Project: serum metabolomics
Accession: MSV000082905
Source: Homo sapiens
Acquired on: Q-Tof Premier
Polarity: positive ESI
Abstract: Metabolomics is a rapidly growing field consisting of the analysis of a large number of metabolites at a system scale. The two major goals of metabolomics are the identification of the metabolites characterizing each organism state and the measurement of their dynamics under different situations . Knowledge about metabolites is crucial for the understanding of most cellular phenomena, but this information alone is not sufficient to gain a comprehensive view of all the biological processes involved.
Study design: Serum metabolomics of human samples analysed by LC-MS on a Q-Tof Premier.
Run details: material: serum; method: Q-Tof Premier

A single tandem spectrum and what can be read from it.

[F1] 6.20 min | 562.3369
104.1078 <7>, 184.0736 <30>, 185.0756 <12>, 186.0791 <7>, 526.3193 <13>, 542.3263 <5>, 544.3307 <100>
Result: Mass differences fit H2O to 544.3307, 2 H2O to 526.3193. By mass alone: 104.1078 C5H14NO+.
